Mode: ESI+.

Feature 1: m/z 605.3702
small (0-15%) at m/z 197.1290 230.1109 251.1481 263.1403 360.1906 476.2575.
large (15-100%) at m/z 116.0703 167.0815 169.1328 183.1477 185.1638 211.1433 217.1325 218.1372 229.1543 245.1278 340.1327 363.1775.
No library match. No formula scored well. Fragments with one fitting formula: 116.0703 C5H10NO2+. RT = 4.7 min

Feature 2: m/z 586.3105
large (15-100%) at m/z 136.0758 [C8H10NO+] 155.0811 [C7H11N2O2+] 183.1484 [C10H19N2O+] 187.0719 [C7H11N2O4+] 197.1293 204.0971 [C7H14N3O4+] 211.1445 [C11H19N2O2+] 212.1029 [C9H14N3O3+] 217.1339 [C13H17N2O+] 230.1150 235.1436 [C13H19N2O2+] 245.1280 [C14H17N2O2+] 252.1318 [C12H18N3O3+] 263.1401 284.1238 [C12H18N3O5+] 301.1490 337.2232 365.2186.
Best ion formula, uncertain: C26H44N5O10+. This spectrum alone may not be enough to confirm it. RT = 4.8 min

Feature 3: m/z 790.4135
small (0-15%) at m/z 120.0797 [C8H10N+] 136.0742 [C8H10NO+] 155.0805 [C7H11N2O2+] 217.1330 [C13H17N2O+] 230.1577 233.1276 [C13H17N2O2+] 245.1276 [C14H17N2O2+] 408.1931 531.2997 562.2664 [C30H36N5O6+] 627.3498.
large (15-100%) at m/z 229.1547 [C11H21N2O3+] 261.1239 286.1757 383.2277 384.2320 530.2948 790.4126 [C41H56N7O9+ precursor].
Tentatively CCC(C)C(NC(=O)C1CCCN1C(=O)CNC(=O)C1CCCN1C(=O)C(Cc1ccccc1)NC(=O)C1CCCN1C(=O)C(N)Cc1ccc(O)cc1)C(=O)O or a related isomer (C41H55N7O9, [M+H]+). RT = 4.8 min.
Candidates for C41H55N7O9 [M+H]+, with the chance of each: CCC(C)C(NC(=O)C1CCCN1C(=O)CNC(=O)C1CCCN1C(=O)C(Cc1ccccc1)NC(=O)C1CCCN1C(=O)C(N)Cc1ccc(O)cc1)C(=O)O (62%); CC(C)CC(NC(=O)C1CCCN1C(=O)CNC(=O)C1CCCN1C(=O)C(Cc1ccccc1)NC(=O)C1CCCN1C(=O)C(N)Cc1ccc(O)cc1)C(=O)O (in silico) (3%); something else (35%)

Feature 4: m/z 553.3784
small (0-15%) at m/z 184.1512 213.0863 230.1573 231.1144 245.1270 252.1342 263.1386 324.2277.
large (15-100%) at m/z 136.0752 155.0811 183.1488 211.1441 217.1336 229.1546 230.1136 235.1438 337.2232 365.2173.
Likely formula C28H49N5O6 ([M+H]+, ion C28H50N5O6+). What was isolated is the M+1 isotope of that ion. RT = 4.8 min

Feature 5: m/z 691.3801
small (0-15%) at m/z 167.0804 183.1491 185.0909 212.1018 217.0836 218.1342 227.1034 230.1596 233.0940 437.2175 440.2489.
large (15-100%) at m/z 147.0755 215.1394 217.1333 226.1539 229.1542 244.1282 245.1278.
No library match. No formula scored well. RT = 4.8 min

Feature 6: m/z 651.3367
small (0-15%) at m/z 167.0821 [C8H11N2O2+] 183.1503 184.1064 [C8H14N3O2+] 195.0759 [C9H11N2O3+] 217.1320 [C13H17N2O+] 230.1127 [C9H16N3O4+] 230.1577 244.1298 264.1343 309.1472 [C20H21O3+] 326.1694 [C15H24N3O5+] 337.2229 343.1965 423.2202 441.2503.
large (15-100%) at m/z 212.1025 [C9H14N3O3+] 229.1539 [C11H21N2O3+] 440.2497.
Likely formula C30H46N6O10 ([M+H]+, ion C30H47N6O10+). A better scan would help confirm this. RT = 4.8 min

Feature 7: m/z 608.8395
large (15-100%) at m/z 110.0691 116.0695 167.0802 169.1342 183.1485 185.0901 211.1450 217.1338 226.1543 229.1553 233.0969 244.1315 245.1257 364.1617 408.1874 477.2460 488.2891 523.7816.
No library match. No formula scored well. Fragments with one fitting formula: 169.1342 C9H17N2O+, 116.0695 C5H10NO2+. RT = 4.8 min

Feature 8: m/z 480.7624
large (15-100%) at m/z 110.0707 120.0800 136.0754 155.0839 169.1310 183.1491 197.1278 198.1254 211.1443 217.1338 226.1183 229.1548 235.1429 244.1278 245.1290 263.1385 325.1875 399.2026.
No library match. No formula scored well. Fragments with one fitting formula: 120.0800 C8H10N+. RT = 4.8 min

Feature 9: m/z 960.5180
small (0-15%) at m/z 213.1233 [C10H17N2O3+] 217.1338 [C13H17N2O+] 244.1280 245.1277 [C14H17N2O2+] 263.1393 [C14H19N2O3+] 300.1921 337.2244 357.2088 360.1920 365.2212 399.2037 601.3292 609.3389 699.3898.
large (15-100%) at m/z 454.2650 455.2693 698.3859 960.5176 [C49H70N9O11+ precursor].
Likely formula C49H69N9O11 ([M+H]+, ion C49H70N9O11+). RT = 4.8 min

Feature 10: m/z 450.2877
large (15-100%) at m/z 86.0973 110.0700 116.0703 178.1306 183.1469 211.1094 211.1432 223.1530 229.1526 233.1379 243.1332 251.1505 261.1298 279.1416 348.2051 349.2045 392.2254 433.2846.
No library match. No formula scored well. Fragments with one fitting formula: 116.0703 C5H10NO2+, 86.0973 C5H12N+. RT = 4.9 min

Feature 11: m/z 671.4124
small (0-15%) at m/z 120.0802 126.0542 195.1130 [C10H15N2O2+] 217.1333 [C13H17N2O+] 245.1283 [C14H17N2O2+] 263.1377 279.1705 342.1812 360.1917 377.2277 475.2814.
large (15-100%) at m/z 376.2230 473.2747 [C25H37N4O5+] 474.2786.
Tentatively CC(C)CC(NC(=O)C(Cc1ccccc1)NC(=O)C1CCCN1C(=O)C1CCCN1C(=O)C(NC(=O)C(N)C(C)C)C(C)C)C(=O)O or a related isomer (C35H54N6O7, [M+H]+). Class: Polypeptides. RT = 4.9 min.
Candidates for C35H54N6O7 [M+H]+, with the chance of each: CC(C)CC(NC(=O)C(Cc1ccccc1)NC(=O)C1CCCN1C(=O)C1CCCN1C(=O)C(NC(=O)C(N)C(C)C)C(C)C)C(=O)O (58%); CCC(C)C(NC(=O)C(Cc1ccccc1)NC(=O)C1CCCN1C(=O)C1CCCN1C(=O)C(NC(=O)C(N)C(C)C)C(C)C)C(=O)O (in silico) (5%); something else (37%)

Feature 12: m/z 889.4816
small (0-15%) at m/z 217.1333 [C13H17N2O+] 235.1442 245.1284 263.1388 [C14H19N2O3+] 286.1760 360.1919 399.2022 530.2979 628.3527 629.3556 661.3343 790.4114.
large (15-100%) at m/z 229.1546 [C11H21N2O3+] 383.2285 384.2318 627.3494 889.4805 [C46H65N8O10+ precursor].
Tentatively CCC(C)C(NC(=O)C1CCCN1C(=O)CNC(=O)C1CCCN1C(=O)C(Cc1ccccc1)NC(=O)C1CCCN1C(=O)C(Cc1ccc(O)cc1)NC(=O)C(N)C(C)C)C(=O)O or a related isomer (C46H64N8O10, [M+H]+). RT = 4.9 min.
Candidates for C46H64N8O10 [M+H]+, with the chance of each: CCC(C)C(NC(=O)C1CCCN1C(=O)CNC(=O)C1CCCN1C(=O)C(Cc1ccccc1)NC(=O)C1CCCN1C(=O)C(Cc1ccc(O)cc1)NC(=O)C(N)C(C)C)C(=O)O (38%); something else (62%)

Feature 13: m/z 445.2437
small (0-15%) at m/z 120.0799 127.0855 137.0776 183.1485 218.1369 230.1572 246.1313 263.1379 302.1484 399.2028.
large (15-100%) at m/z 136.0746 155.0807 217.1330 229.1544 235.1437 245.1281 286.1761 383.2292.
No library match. Candidate ion formulas, none certain: C23H33N4O5+ 0.08. Precursor loses C2H6O to 399.2028. Fragments with one fitting formula: 120.0799 C8H10N+. RT = 4.9 min

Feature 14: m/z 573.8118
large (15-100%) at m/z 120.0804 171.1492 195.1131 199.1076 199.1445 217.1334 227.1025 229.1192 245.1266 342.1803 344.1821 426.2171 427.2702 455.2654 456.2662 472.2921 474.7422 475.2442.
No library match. No formula scored well. Fragments with one fitting formula: 120.0804 C8H10N+. RT = 5.0 min

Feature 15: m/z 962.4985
small (0-15%) at m/z 268.1643 [C13H22N3O3+] 322.1765 641.3259 717.3582 887.4689.
large (15-100%) at m/z 217.1337 [C13H17N2O+] 227.1028 245.1276 [C14H17N2O2+] 326.1714 471.2236 473.2391 548.2717 549.2745 570.2924 740.3975 792.3940 793.3934 962.4981 [C48H68N9O12+ precursor].
Likely formula C48H67N9O12 ([M+H]+, ion C48H68N9O12+). RT = 5.0 min.
Candidates for C48H67N9O12 [M+H]+, with the chance of each: CC(NC(=O)C(N)C(C)C)C(=O)N1CCCC1C(=O)NC(Cc1ccccc1)C(=O)N1CCCC1C(=O)NC(CCC(=O)O)C(=O)NC(C(=O)NC(Cc1ccccc1)C(=O)NCC(=O)O)C(C)C (in silico) (14%); something else (86%)

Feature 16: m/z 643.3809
small (0-15%) at m/z 184.1526 206.1290.
large (15-100%) at m/z 127.0847 155.0806 [C7H11N2O2+] 183.1483 [C10H19N2O+] 211.1432 [C11H19N2O2+] 217.1333 [C13H17N2O+] 229.1538 [C11H21N2O3+] 230.1116 [C9H16N3O4+] 244.1291 [C10H18N3O4+] 245.1292 284.1371 [C16H18N3O2+] 302.1486 [C16H20N3O3+] 337.2216 342.2386 343.2432 399.2036 [C21H27N4O4+] 643.3812 [C33H51N6O7+ precursor].
Tentatively CCC(C)C(NC(=O)C1CCCN1C(=O)C(Cc1ccccc1)NC(=O)C1CCCN1C(=O)CN)C(=O)NC(CC(C)C)C(=O)O or a related isomer (C33H50N6O7, [M+H]+). RT = 5.0 min.
Candidates for C33H50N6O7 [M+H]+, with the chance of each: CCC(C)C(NC(=O)C(NC(=O)C1CCCN1C(=O)C(Cc1ccccc1)NC(=O)C1CCCN1C(=O)CN)C(C)CC)C(=O)O (9%); CCC(C)C(NC(=O)C1CCCN1C(=O)C(Cc1ccccc1)NC(=O)C1CCCN1C(=O)CN)C(=O)NC(CC(C)C)C(=O)O (3%); something else (88%)

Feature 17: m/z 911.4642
small (0-15%) at m/z 155.0804 [C7H11N2O2+] 183.1504 212.1031 215.1379 217.1188 229.1557 230.1117 244.1293 245.1145 312.1904 383.2306 428.2110 590.2867 638.3464 798.3803 799.3774 852.4878.
large (15-100%) at m/z 911.4634 [C46H64N8NaO10+ precursor].
Likely formula C46H64N8O10 ([M+Na]+, ion C46H64N8NaO10+). This ion alone may not settle the call. RT = 5.1 min

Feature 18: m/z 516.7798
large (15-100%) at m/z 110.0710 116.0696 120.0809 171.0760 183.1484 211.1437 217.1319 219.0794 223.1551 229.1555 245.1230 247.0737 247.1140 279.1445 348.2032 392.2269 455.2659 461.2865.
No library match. No formula scored well. Fragments with one fitting formula: 120.0809 C8H10N+, 116.0696 C5H10NO2+. RT = 5.1 min

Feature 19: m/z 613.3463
small (0-15%) at m/z 472.2933.
large (15-100%) at m/z 116.0712 [C5H10NO2+] 173.1285 [C8H17N2O2+] 183.1481 [C10H19N2O+] 197.1288 [C10H17N2O2+] 199.1082 [C9H15N2O3+] 201.1223 [C9H17N2O3+] 212.1036 217.1324 [C13H17N2O+] 227.1035 229.1176 [C10H17N2O4+] 229.1553 [C11H21N2O3+] 245.1137 [C10H17N2O5+] 296.1961 [C15H26N3O3+] 342.1820 344.1817 455.2652 583.3244.
Best ion formula, uncertain: C29H49N4O10+. RT = 5.1 min

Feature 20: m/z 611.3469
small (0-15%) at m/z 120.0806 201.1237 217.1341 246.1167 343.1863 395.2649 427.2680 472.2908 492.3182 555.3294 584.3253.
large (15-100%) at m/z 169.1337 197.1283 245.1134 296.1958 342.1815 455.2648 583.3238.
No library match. No formula scored well. Fragments with one fitting formula: 169.1337 C9H17N2O+, 120.0806 C8H10N+. RT = 5.1 min

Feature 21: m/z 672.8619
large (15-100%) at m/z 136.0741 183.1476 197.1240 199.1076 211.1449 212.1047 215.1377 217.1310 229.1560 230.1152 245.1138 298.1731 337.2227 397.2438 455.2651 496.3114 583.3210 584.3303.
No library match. No formula scored well. RT = 5.2 min

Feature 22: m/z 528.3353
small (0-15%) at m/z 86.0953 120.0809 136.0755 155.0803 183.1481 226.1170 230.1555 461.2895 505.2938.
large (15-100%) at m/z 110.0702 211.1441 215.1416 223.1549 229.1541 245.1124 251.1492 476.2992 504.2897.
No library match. No formula scored well. Fragments with one fitting formula: 120.0809 C8H10N+, 86.0953 C5H12N+. RT = 5.2 min

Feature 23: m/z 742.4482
large (15-100%) at m/z 155.0810 [C7H11N2O2+] 183.1489 [C10H19N2O+] 211.1434 [C11H19N2O2+] 229.1550 [C11H21N2O3+] 230.1140 231.1704 [C11H23N2O3+] 245.1259 284.1418 302.1491 [C16H20N3O3+] 324.2293 399.2027 441.3064 442.3084 484.2922 512.2855 [C27H38N5O5+] 597.3751 625.3692 742.4478 [C38H60N7O8+ precursor].
Tentatively CCC(C)C(NC(=O)C(NC(=O)C1CCCN1C(=O)C(Cc1ccccc1)NC(=O)C1CCCN1C(=O)CN)C(C)CC)C(=O)NC(C(=O)O)C(C)C or a related isomer (C38H59N7O8, [M+H]+). RT = 5.2 min.
Candidates for C38H59N7O8 [M+H]+, with the chance of each: CCC(C)C(NC(=O)C(NC(=O)C1CCCN1C(=O)C(Cc1ccccc1)NC(=O)C1CCCN1C(=O)CN)C(C)CC)C(=O)NC(C(=O)O)C(C)C (42%); CCC(C)C(NC(=O)C1CCCN1C(=O)C(Cc1ccccc1)NC(=O)C1CCCN1C(=O)CN)C(=O)NC(CC(C)C)C(=O)NC(C(=O)O)C(C)C (12%); something else (46%)

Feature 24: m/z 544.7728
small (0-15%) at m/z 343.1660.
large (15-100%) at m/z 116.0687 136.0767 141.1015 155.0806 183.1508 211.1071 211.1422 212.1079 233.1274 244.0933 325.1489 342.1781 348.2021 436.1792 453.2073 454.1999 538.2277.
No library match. No formula scored well. Fragments with one fitting formula: 116.0687 C5H10NO2+. RT = 5.2 min

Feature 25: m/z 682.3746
small (0-15%) at m/z 169.1335 [C9H17N2O+] 211.1443 [C11H19N2O2+] 215.1399 227.1047 230.1115 [C9H16N3O4+] 230.1538 [C15H20NO+] 344.1841 409.2447 438.3035 622.0264 634.4291.
large (15-100%) at m/z 147.0760 [C5H11N2O3+] 183.1479 [C10H19N2O+] 217.1338 [C13H17N2O+] 226.1540 [C11H20N3O2+] 229.1542 [C11H21N2O3+] 244.1293 245.1286 [C14H17N2O2+].
Best ion formula, uncertain: C31H52N7O10+. RT = 5.2 min

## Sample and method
Species: Staphylococcus aureus
MS platform: impact
Method: positive polarity, MS2
Medium: CA-MHB
Strain: LAC
Time: 1.5 h
Project: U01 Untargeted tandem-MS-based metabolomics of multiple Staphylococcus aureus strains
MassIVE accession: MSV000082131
